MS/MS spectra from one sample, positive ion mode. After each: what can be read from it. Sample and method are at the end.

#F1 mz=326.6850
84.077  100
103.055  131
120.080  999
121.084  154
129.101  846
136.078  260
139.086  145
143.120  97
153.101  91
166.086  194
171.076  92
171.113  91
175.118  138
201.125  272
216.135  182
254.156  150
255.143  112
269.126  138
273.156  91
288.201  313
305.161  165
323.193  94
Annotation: Low-mass fragments fit 103.055 C8H7+. Observed at 3.4 min.

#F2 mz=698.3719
127.086  325 [C6H11N2O+]
155.081  436 [C7H11N2O2+]
173.125  112
197.126  199
201.123  108 [C9H17N2O3+]
215.137  185
216.096  129 [C6H12N6O3+•]
229.154  347 [C11H21N2O3+]
244.090  175
252.133  730 [C10H16N6O2+•]
284.160  108 [C13H22N3O4+]
323.208  563 [C16H27N4O3+]
351.200  648
352.202  173
438.229  240 [C15H32N7O8+]
458.226  283
473.232  112
544.303  249 [C29H42N3O7+]
549.266  141 [C25H37N6O8+]
567.277  231 [C25H39N6O9+]
696.408  160
698.375  999 [C31H52N7O11+ precursor]
Annotation: C31H52N7O11+; most likely C31H51N7O11 as [M+H]+. No structure assigned. Confidence 0.71. Observed at 3.4 min.

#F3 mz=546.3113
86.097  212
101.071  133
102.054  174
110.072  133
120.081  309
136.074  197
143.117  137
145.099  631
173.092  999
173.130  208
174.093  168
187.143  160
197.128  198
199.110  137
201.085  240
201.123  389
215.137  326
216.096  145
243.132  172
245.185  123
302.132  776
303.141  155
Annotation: Low-mass fragments fit 173.092 C7H13N2O3+, 120.081 C8H10N+, 101.071 C4H9N2O+, 86.097 C5H12N+. Often a marker: 120.081 (phenylalanine immonium), 86.097 (leucine or isoleucine immonium); isomers are possible. Observed at 3.4 min.

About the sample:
Organism or sample type: Homo sapiens
MS platform: maXis
Method: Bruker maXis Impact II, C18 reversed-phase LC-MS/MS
Material: sputum
Extract: ethyl acetate and methanol
Clinical group: cystic fibrosis
Study: Longitudinal CF Sputum Samples
